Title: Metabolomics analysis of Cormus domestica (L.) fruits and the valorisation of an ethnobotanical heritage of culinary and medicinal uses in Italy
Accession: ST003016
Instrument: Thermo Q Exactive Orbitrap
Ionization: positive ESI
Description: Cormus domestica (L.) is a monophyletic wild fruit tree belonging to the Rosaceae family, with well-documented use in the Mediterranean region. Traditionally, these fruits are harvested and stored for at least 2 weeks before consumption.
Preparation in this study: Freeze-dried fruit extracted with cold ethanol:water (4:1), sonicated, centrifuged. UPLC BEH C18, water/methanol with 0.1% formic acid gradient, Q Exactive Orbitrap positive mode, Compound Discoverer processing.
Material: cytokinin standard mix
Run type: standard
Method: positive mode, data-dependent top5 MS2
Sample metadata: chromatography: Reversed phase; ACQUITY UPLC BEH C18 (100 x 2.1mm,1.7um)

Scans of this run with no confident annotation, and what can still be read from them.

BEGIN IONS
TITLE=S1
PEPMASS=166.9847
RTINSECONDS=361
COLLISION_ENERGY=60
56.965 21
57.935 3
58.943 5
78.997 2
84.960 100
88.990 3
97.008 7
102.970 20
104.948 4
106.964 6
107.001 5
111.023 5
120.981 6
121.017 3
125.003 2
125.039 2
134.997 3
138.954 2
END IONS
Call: Likely inorganic or metal-containing ion. The spectrum may be mixed.

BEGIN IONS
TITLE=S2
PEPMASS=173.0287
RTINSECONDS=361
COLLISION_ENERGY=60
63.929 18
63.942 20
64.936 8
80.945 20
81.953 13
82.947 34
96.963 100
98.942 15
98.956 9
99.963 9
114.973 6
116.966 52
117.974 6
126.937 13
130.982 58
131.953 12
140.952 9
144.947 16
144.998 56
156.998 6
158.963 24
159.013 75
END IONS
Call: Likely inorganic or metal-containing ion. The spectrum may be mixed.

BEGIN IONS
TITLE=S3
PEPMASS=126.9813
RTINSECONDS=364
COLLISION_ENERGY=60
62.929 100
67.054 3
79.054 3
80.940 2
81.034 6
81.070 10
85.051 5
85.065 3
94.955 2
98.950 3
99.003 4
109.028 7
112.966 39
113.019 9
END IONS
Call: Probably not a sample metabolite as such: copper adduct ion, CuC2H8O2+. The spectrum may be mixed.

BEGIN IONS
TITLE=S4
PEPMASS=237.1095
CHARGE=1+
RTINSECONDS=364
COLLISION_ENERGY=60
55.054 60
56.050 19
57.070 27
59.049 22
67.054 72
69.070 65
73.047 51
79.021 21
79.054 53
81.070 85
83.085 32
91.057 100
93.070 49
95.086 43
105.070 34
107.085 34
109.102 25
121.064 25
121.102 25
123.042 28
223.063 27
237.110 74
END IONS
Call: Ion C11H18NaO4+, likely [M+Na]+ of C11H18O4; structure open. This scan alone may not settle the call.
Assigned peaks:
  55.054: C4H7+
  57.070: C4H9+
  59.049: C3H7O+
  67.054: C5H7+
  69.070: C5H9+
  79.054: C6H7+
  81.070: C6H9+
  83.085: C6H11+
  93.070: C7H9+
  95.086: C7H11+
  105.070: C8H9+
  107.085: C8H11+
  109.102: C8H13+
  121.064: C8H9O+
  121.102: C9H13+
  123.042: C5H8NaO2+
  237.110: C11H18NaO4+ precursor

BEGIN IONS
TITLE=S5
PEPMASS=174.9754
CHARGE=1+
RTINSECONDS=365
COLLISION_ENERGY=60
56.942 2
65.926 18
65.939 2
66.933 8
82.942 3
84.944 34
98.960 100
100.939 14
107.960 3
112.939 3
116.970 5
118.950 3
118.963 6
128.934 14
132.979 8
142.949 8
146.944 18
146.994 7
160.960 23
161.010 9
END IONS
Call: Likely inorganic or metal-containing ion.

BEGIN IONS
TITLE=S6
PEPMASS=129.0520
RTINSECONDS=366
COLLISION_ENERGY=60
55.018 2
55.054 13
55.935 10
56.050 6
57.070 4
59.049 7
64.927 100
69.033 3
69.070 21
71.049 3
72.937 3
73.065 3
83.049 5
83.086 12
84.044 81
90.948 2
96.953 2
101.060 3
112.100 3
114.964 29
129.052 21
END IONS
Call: Tentative composition C4H10NaO3+. Some main peaks are unassigned, so the spectrum may be mixed.

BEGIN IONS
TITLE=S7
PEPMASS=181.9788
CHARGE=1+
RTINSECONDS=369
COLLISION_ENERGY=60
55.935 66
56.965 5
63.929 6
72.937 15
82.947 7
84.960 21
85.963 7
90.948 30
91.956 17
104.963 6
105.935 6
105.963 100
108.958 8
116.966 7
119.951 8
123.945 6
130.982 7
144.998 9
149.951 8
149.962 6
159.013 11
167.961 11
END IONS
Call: Likely inorganic or metal-containing ion.

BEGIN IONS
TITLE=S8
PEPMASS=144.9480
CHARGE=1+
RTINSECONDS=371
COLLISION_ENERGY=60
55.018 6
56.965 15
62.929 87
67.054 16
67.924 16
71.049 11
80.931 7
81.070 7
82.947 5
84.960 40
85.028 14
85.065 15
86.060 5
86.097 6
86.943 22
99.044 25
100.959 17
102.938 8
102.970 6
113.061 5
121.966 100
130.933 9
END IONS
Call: Likely inorganic or metal-containing ion.

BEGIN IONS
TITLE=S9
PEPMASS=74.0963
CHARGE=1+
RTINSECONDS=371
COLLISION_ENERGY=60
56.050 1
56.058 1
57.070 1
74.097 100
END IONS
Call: Composition C4H12N+; not identified further.

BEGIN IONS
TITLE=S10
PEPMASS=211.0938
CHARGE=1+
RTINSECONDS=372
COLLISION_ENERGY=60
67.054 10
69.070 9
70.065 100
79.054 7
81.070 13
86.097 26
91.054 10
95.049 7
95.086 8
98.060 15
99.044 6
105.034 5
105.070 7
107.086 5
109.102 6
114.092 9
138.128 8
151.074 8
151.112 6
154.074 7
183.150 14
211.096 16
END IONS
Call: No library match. Formula: undetermined.

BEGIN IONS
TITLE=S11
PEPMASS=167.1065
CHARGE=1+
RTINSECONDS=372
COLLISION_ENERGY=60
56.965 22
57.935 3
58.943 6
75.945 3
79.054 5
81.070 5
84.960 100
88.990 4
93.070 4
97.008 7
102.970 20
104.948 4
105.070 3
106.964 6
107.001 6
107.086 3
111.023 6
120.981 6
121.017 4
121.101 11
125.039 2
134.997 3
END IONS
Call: Ion C10H15O2+, likely [M+H]+ of C10H14O2; structure open. Some main peaks are unassigned, so the spectrum may be mixed. The spectrum may be mixed.

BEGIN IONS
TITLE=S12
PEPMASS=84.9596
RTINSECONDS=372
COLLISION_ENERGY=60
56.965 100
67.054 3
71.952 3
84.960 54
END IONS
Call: Likely inorganic or metal-containing ion.

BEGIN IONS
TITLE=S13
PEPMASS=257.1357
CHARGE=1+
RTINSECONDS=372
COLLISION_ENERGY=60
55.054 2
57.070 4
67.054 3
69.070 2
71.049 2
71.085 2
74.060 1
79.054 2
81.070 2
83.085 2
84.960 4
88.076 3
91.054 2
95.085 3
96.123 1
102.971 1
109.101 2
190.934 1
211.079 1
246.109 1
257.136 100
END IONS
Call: Tentative composition C11H22NaO5+. This scan alone may not settle the call.
Assigned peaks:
  55.054: C4H7+
  57.070: C4H9+
  67.054: C5H7+
  69.070: C5H9+
  71.049: C4H7O+
  71.085: C5H11+
  79.054: C6H7+
  81.070: C6H9+
  83.085: C6H11+
  91.054: C7H7+
  95.085: C7H11+
  109.101: C8H13+
  257.136: C11H22NaO5+ precursor

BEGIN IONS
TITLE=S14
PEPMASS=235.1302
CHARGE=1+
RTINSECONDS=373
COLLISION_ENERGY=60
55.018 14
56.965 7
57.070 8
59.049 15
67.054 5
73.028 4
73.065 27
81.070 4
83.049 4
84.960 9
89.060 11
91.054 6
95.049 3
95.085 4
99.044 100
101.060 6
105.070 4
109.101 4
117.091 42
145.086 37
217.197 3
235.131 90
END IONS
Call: Tentative composition C12H20NaO3+. This scan alone may not settle the call.
Assigned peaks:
  55.018: C3H3O+
  57.070: C4H9+
  59.049: C3H7O+
  67.054: C5H7+
  73.065: C4H9O+
  91.054: C7H7+
  95.085: C7H11+
  99.044: C5H7O2+
  101.060: C5H9O2+
  109.101: C8H13+
  117.091: C6H13O2+
  145.086: C7H13O3+ (C5H7Na lost)
  235.131: C12H20NaO3+ precursor

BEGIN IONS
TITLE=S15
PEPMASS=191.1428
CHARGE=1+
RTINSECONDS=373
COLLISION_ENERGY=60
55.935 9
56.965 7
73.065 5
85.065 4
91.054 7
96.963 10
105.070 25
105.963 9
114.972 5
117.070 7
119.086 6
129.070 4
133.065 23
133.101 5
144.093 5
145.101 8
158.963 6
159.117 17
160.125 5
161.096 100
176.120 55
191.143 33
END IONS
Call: Tentative composition C13H19O+.
Assigned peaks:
  73.065: C4H9O+
  85.065: C5H9O+
  91.054: C7H7+
  105.070: C8H9+ (C5H10O lost)
  117.070: C9H9+ (C4H10O lost)
  119.086: C9H11+ (C4H8O lost)
  133.065: C9H9O+ (C4H10 lost)
  133.101: C10H13+ (C3H6O lost)
  145.101: C11H13+ (C2H6O lost)
  159.117: C12H15+ (CH4O lost)
  161.096: C11H13O+ (C2H6 lost)
  176.120: C12H16O+•
  191.143: C13H19O+ precursor
